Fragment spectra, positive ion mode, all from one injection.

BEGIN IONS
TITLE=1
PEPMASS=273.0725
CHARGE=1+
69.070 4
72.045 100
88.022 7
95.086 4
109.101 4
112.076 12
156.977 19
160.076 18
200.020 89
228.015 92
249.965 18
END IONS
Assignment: Tentative composition C11H17N2O2S2+. tR 5.5 min.
Assigned peaks: 69.070 C5H9+ | 72.045 C3H6NO+ | 88.022 C3H6NS+ | 95.086 C7H11+ | 109.101 C8H13+ | 112.076 C6H10NO+ | 156.977 C6H5OS2+ | 160.076 C10H10NO+ | 200.020 C8H10NOS2+ loss of C3H7NO | 228.015 C9H10NO2S2+ loss of C2H7N

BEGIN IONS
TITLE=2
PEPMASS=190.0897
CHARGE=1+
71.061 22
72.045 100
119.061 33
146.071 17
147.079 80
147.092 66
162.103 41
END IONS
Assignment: Tentative composition C8H16NO2S+. Much of the strong signal is not assigned to this ion. tR 5.3 min.

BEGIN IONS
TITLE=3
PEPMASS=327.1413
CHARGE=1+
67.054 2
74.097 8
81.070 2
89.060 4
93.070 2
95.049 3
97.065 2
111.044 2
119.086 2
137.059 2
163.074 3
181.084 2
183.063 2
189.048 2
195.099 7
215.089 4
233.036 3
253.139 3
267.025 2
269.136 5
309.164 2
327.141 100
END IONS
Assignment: Tentative composition C14H24NaO7+. This spectrum alone may not be enough to confirm it. tR 4.9 min.
Assigned peaks: 67.054 C5H7+ | 81.070 C6H9+ | 89.060 C4H9O2+ | 93.070 C7H9+ | 95.049 C6H7O+ | 97.065 C6H9O+ | 111.044 C6H7O2+ | 119.086 C9H11+ | 163.074 C8H12NaO2+ | 181.084 C8H14NaO3+ | 183.063 C7H12NaO4+ | 195.099 C9H16NaO3+ | 215.089 C8H16NaO5+ | 269.136 C12H22NaO5+ loss of C2H2O2 | 327.141 precursor

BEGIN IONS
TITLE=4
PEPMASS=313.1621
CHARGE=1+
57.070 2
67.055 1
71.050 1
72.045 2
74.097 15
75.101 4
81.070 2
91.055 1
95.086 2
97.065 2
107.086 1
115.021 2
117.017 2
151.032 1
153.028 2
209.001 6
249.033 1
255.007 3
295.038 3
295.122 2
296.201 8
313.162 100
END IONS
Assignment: By mass alone: 107.086 C8H11+, 97.065 C6H9O+, 95.086 C7H11+, 91.055 C7H7+, 81.070 C6H9+, 74.097 C4H12N+, 72.045 C3H6NO+, 71.050 C4H7O+, 67.055 C5H7+, 57.070 C4H9+. tR 4.9 min.

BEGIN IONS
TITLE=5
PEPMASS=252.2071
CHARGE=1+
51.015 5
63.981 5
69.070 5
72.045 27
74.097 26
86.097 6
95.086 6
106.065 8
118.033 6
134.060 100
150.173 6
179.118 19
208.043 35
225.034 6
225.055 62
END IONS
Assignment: By mass alone: 106.065 C7H8N+, 95.086 C7H11+, 86.097 C5H12N+, 74.097 C4H12N+. tR 5.6 min.

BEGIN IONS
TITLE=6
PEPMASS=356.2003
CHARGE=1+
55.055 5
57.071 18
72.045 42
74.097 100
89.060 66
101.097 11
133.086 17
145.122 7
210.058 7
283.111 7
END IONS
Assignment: By mass alone: 145.122 C8H17O2+, 133.086 C6H13O3+, 101.097 C6H13O+, 89.060 C4H9O2+, 74.097 C4H12N+, 72.045 C3H6NO+. Possible markers: 133.086 (polyethylene glycol unit), 89.060 (polyethylene glycol unit). tR 5.2 min.

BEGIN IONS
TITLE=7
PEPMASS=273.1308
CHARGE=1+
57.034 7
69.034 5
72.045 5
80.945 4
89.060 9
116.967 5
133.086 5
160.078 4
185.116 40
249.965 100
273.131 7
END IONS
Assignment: By mass alone: 89.060 C4H9O2+, 69.034 C4H5O+. tR 5.0 min.

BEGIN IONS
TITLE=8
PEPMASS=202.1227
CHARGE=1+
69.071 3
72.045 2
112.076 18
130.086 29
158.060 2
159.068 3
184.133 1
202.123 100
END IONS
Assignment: Tentative composition C13H16NO+. tR 5.6 min.

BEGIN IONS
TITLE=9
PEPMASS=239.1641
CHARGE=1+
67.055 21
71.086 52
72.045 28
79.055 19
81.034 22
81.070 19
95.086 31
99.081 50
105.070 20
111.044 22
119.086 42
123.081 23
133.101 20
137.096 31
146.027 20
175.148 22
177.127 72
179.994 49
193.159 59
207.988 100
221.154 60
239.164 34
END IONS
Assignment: The ion is C14H23O3+. tR 5.7 min.
Assigned peaks: 67.055 C5H7+ | 71.086 C5H11+ | 79.055 C6H7+ | 81.034 C5H5O+ | 81.070 C6H9+ | 95.086 C7H11+ | 99.081 C6H11O+ | 105.070 C8H9+ | 111.044 C6H7O2+ | 119.086 C9H11+ | 123.081 C8H11O+ | 133.101 C10H13+ | 137.096 C9H13O+ | 175.148 C13H19+ loss of CH2O2 + H2O | 177.127 C12H17O+ loss of C2H6O2 | 193.159 C13H21O+ loss of CH2O2 | 221.154 C14H21O2+ loss of H2O | 239.164 precursor

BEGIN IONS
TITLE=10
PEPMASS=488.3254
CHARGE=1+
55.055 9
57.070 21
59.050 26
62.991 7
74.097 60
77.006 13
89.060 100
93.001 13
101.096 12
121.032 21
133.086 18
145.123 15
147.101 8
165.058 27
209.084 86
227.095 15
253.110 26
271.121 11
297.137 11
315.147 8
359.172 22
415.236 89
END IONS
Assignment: By mass alone: 145.123 C8H17O2+, 133.086 C6H13O3+, 101.096 C6H13O+, 89.060 C4H9O2+, 74.097 C4H12N+, 59.050 C3H7O+, 57.070 C4H9+. Possible markers: 133.086 (polyethylene glycol unit), 89.060 (polyethylene glycol unit). tR 4.8 min.

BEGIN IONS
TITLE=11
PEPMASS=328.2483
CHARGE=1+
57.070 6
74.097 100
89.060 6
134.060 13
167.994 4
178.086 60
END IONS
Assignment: [M+H]+ of C18H33NO4; best candidate, uncertain: 10-nitrooleic acid, CCCCCCCCC(=CCCCCCCCC(=O)O)[N+](=O)[O-]. Likely class: Fatty Acyls. tR 5.4 min.
Ranked candidates for C18H33NO4 [M+H]+: 10-nitrooleic acid, CCCCCCCCC(=CCCCCCCCC(=O)O)[N+](=O)[O-] (54%) | 9-nitrooctadecenoic acid, CCCCCCCCC=C(CCCCCCCC(=O)O)[N+](=O)[O-] (6%) | none of these (40%)
Assigned peaks: 57.070 C4H9+ | 74.097 C4H12N+ | 134.060 C8H8NO+ | 178.086 C10H12NO2+

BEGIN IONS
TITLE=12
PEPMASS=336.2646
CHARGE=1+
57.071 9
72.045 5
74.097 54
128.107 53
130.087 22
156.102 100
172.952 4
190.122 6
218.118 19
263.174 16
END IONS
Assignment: Candidate ion formulas, none certain: C19H34N3O2+ 0.90. The first would be C19H33N3O2 as [M+H]+. Under C19H34N3O2+: fragment formulas: 190.122 C12H16NO+, 156.102 C8H14NO2+, 130.087 C6H12NO2+, 128.107 C7H14NO+, 74.097 C4H12N+, 72.045 C3H6NO+, 57.071 C4H9+. tR 5.4 min.

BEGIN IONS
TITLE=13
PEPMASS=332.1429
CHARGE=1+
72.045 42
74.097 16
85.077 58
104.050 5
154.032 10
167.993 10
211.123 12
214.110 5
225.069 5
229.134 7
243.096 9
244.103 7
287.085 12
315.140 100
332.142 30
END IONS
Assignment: Neutral losses: C2H7N to 287.085. Candidate ion formulas, none certain: C17H22N3O2S+ 0.82. The first would be C17H21N3O2S as [M+H]+. Under C17H22N3O2S+: fragments: 287.085 C15H15N2O2S+, 243.096 C14H15N2S+, 229.134 C14H17N2O+, 225.069 C10H13N2O2S+, 211.123 C14H15N2+, 154.032 C7H8NOS+, 104.050 C7H6N+, 85.077 C4H9N2+, 74.097 C4H12N+, 72.045 C3H6NO+. tR 5.6 min.

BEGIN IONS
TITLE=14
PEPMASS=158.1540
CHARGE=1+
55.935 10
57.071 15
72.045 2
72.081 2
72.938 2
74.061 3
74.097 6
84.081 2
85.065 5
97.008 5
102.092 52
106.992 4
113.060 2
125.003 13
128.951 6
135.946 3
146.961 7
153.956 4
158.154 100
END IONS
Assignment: C9H20NO+; most likely C9H19NO as [M+H]+. No structure assigned. tR 5.9 min.
Ranked candidates for C9H19NO [M+H]+: 3-methyl-N-(2-methylpropyl)butanamide, CC(C)CNC(=O)CC(C)C (6%) | N-(2-methylpropyl)pentanamide, CCCCC(=O)NCC(C)C (6%) | N,N-dibutylformamide, CCCCN(C=O)CCCC (5%) | none of these (83%)
Assigned peaks: 57.071 C4H9+ | 72.045 C3H6NO+ loss of C6H14 | 72.081 C4H10N+ loss of C5H10O | 74.061 C3H8NO+ loss of C6H12 | 74.097 C4H12N+ loss of C5H8O | 84.081 C5H10N+ loss of C4H10O | 85.065 C5H9O+ loss of C4H11N | 102.092 C5H12NO+ loss of C4H8 | 158.154 precursor

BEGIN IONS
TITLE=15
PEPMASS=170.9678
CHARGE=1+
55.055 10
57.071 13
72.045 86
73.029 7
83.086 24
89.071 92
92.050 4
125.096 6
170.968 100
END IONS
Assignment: Unassigned. tR 5.1 min.

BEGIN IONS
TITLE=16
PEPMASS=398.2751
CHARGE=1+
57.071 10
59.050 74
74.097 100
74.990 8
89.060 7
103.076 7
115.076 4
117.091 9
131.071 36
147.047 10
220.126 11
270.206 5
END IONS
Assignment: By mass alone: 131.071 C6H11O3+, 117.091 C6H13O2+, 103.076 C5H11O2+, 89.060 C4H9O2+, 74.097 C4H12N+, 57.071 C4H9+. tR 5.5 min.

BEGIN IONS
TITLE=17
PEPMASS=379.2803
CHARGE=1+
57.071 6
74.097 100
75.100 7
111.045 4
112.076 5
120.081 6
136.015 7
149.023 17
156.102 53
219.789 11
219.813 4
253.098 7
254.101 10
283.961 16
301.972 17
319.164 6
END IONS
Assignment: Tentative composition C18H39N2O6+. This ion alone may not settle the call. tR 4.8 min.
Assigned peaks: 57.071 C4H9+ | 74.097 C4H12N+ | 111.045 C6H7O2+ | 112.076 C6H10NO+ | 120.081 C8H10N+ | 149.023 C8H5O3+ | 156.102 C8H14NO2+

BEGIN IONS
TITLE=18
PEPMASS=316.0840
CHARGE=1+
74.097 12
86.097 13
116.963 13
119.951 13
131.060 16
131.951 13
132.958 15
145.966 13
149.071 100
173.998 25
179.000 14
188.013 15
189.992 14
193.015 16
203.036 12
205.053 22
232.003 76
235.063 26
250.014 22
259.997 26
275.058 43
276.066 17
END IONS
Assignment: By mass alone: 149.071 C8H9N2O+, 86.097 C5H12N+, 74.097 C4H12N+. tR 4.7 min.

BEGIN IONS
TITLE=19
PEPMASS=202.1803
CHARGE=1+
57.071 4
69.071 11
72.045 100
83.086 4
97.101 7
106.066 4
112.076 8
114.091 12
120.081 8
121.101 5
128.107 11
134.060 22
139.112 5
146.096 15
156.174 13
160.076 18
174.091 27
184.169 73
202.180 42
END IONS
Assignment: C11H24NO2+; most likely C11H23NO2 as [M+H]+. No structure assigned. Likely class: Fatty Acyls. tR 4.9 min.
Ranked candidates for C11H23NO2 [M+H]+: CN(C)C(=O)CCCCCCCCO (in silico) (16%) | none of these (84%)
Assigned peaks: 57.071 C4H9+ | 69.071 C5H9+ | 72.045 C3H6NO+ | 83.086 C6H11+ | 97.101 C7H13+ | 114.091 C6H12NO+ loss of C5H12O | 121.101 C9H13+ loss of C2H11NO2 | 128.107 C7H14NO+ loss of C4H10O | 139.112 C9H15O+ loss of C2H9NO | 156.174 C10H22N+ loss of CH2O2 | 184.169 C11H22NO+ loss of H2O | 202.180 precursor

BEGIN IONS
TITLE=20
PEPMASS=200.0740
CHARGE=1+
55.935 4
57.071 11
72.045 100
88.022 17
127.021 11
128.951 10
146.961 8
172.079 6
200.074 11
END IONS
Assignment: C9H14NO2S+; most likely C9H13NO2S as [M+H]+. No structure assigned. tR 5.8 min.
Assigned peaks: 57.071 C4H9+ | 72.045 C3H6NO+ | 88.022 C3H6NS+ | 127.021 C6H7OS+ loss of C3H7NO | 172.079 C8H14NOS+ loss of CO | 200.074 precursor

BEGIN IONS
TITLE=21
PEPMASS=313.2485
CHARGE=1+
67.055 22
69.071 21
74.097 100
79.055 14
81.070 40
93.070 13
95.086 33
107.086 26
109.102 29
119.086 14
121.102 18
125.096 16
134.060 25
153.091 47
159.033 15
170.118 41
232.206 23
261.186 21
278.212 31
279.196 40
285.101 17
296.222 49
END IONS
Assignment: C17H33N2O3+; most likely C17H29NO3 as [M+NH4]+. No structure assigned. tR 5.8 min.
Assigned peaks: 67.055 C5H7+ | 69.071 C5H9+ | 74.097 C4H12N+ | 79.055 C6H7+ | 81.070 C6H9+ | 93.070 C7H9+ | 95.086 C7H11+ | 107.086 C8H11+ | 109.102 C8H13+ | 119.086 C9H11+ | 121.102 C9H13+ | 125.096 C8H13O+ | 134.060 C8H8NO+ | 153.091 C9H13O2+ | 170.118 C9H16NO2+ | 232.206 C16H26N+ loss of CH7NO3 | 278.212 C17H28NO2+ loss of H2O + NH3 | 296.222 C17H30NO3+ loss of NH3

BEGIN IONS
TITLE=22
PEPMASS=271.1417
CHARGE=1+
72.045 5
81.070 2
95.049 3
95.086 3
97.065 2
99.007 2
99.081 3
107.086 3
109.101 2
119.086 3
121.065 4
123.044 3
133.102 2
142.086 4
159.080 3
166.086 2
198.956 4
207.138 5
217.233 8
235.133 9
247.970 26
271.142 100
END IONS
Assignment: The ion is C14H20N2NaO2+. This ion alone may not settle the call. tR 4.9 min.

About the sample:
Acquired on: Q Exactive HF
Preparation in this study: Culture supernatant extracted by solid phase extraction (PPL); untargeted LC-MS/MS on Q Exactive HF.
Study design: Exo-metabolomics of culture supernatant from iron oxidizing bacteria, compared with medium blanks. Supernatants were solid phase extracted and analysed by untargeted LC-MS/MS.
Extract: solid phase extraction (PPL)
Material: culture supernatant
Study: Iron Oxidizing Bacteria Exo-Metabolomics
